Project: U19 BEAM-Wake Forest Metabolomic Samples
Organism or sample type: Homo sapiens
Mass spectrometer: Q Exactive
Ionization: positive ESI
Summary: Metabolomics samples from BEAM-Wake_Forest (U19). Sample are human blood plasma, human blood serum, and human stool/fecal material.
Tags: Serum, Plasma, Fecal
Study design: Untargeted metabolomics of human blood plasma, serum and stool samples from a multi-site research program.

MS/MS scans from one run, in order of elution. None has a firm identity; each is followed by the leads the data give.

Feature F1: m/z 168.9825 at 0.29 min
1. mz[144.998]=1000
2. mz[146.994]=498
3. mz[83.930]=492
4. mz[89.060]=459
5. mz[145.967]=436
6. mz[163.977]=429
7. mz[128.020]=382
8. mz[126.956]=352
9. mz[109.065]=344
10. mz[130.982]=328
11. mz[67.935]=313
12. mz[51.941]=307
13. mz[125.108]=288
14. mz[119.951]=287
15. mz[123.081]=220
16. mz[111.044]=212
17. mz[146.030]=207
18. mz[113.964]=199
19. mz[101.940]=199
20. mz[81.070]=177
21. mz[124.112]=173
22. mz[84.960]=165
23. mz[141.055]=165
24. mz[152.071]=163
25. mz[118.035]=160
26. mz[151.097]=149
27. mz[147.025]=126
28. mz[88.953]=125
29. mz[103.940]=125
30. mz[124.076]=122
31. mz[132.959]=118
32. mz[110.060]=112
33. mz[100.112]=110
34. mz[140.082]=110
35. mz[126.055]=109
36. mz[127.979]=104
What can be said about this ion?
Unassigned.

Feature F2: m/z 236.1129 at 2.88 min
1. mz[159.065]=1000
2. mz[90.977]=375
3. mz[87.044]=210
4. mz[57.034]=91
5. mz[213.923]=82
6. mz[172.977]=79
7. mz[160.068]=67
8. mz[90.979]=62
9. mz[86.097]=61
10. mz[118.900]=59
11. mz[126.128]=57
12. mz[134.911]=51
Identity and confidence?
[M+NH4]+ of C9H14O6, probably triacetin, CC(=O)OCC(COC(C)=O)OC(C)=O.
Ranked candidates for C9H14O6 [M+NH4]+: triacetin, CC(=O)OCC(COC(C)=O)OC(C)=O: 0.87; none of these: 0.13

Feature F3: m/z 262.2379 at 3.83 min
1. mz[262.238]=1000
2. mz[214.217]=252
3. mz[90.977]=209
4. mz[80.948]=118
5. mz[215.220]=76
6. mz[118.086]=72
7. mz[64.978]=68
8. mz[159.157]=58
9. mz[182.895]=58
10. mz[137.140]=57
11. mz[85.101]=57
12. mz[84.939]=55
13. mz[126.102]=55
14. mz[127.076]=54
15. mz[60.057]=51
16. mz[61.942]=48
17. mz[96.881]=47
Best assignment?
Best ion formula, uncertain: C14H32NO3+.

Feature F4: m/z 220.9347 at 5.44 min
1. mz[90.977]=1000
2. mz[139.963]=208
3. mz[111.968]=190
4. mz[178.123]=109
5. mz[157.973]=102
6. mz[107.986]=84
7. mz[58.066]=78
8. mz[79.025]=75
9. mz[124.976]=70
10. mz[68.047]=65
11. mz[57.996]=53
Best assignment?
Likely inorganic or metal-containing ion.

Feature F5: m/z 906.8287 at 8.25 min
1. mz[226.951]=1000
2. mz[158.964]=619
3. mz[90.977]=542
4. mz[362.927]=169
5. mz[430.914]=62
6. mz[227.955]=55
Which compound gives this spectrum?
Reads as salt cluster ion (C13H9O22F6Na12+). This scan alone may not settle the call.

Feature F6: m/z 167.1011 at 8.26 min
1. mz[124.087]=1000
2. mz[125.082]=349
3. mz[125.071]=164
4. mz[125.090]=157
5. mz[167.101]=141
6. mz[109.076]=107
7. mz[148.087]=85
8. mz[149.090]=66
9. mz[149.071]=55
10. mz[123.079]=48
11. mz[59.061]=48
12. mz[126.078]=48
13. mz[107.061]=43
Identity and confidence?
C8H12N3O+; most likely C8H11N3O as [M+H]+. No structure assigned. The selected precursor is its M+1 isotope peak.

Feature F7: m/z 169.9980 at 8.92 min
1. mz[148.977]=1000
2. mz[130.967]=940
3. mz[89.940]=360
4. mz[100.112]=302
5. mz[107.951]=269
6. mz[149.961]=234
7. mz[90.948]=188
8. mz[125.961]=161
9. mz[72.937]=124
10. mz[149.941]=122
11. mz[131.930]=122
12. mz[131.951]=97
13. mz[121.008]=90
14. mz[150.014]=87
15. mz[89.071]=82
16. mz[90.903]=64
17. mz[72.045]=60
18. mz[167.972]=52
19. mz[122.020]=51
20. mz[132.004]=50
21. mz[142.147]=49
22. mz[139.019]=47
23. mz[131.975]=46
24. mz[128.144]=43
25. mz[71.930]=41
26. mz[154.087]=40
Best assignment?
Not annotated.
